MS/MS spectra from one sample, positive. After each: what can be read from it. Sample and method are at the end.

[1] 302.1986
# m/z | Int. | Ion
86.025 | 0.272 | C3H4NO2+
96.082 | 0.199 | C6H10N+
112.113 | 0.337 | C7H14N+ loss of C8H14O5
124.076 | 0.087 | C7H10NO+ loss of C8H18O4
132.030 | 1.000 | C4H6NO4+ loss of C11H22O
133.033 | 0.071 | 
142.088 | 0.585 | C7H12NO2+ loss of C8H16O3
143.090 | 0.094 | 
151.038 | 0.079 | C8H7O3+ loss of C7H21NO2
158.119 | 0.114 | C8H16NO2+ loss of C7H12O3
160.100 | 0.095 | 
165.057 | 0.250 | C9H9O3+ loss of C6H19NO2
180.104 | 0.118 | 
185.063 | 0.087 | 
188.097 | 0.168 | 
189.094 | 0.083 | 
191.061 | 0.158 | 
207.037 | 0.134 | 
207.105 | 0.250 | 
209.070 | 0.086 | 
217.078 | 0.072 | 
225.047 | 0.176 | 
229.053 | 0.161 | 
245.073 | 0.072 | 
256.194 | 0.215 | C14H26NO3+ loss of CH2O2
257.134 | 0.081 | 
259.090 | 0.164 | 
288.198 | 0.110 | 
-> Ion formula probably C15H28NO5+. A better scan would help confirm this. Retention 232 s.

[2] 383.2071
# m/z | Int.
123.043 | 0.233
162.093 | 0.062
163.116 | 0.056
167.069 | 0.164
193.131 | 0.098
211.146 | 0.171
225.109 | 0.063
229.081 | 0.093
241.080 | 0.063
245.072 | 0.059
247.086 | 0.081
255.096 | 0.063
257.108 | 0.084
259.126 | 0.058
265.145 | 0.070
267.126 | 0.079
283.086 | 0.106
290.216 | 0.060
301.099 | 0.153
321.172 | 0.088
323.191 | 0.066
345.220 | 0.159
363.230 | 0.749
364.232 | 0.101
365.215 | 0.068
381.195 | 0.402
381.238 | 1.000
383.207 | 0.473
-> Ion formula probably C20H31O7+. This ion alone may not settle the call. Some main peaks are unassigned, so the spectrum may be mixed. Retention 246 s.

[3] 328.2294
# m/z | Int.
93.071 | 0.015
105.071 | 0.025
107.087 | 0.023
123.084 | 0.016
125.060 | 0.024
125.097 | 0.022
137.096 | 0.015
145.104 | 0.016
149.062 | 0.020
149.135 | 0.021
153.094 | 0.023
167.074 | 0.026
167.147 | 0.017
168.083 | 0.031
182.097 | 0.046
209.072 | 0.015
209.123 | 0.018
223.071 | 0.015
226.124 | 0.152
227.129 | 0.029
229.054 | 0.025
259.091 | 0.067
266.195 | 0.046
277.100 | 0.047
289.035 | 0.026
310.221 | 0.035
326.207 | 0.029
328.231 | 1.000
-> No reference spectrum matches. No confident formula. Neutral losses: H2O to 310.221. Fragments with one fitting formula: 107.087 C8H11+, 93.071 C7H9+. Retention 233 s.

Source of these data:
Organism or sample type: Homo sapiens
MS platform: impact
Extract: methanol-water (1:1)
Method: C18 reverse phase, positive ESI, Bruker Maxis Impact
Material: feces
Clinical group: healthy
Title: SEED Grants - - Fecal
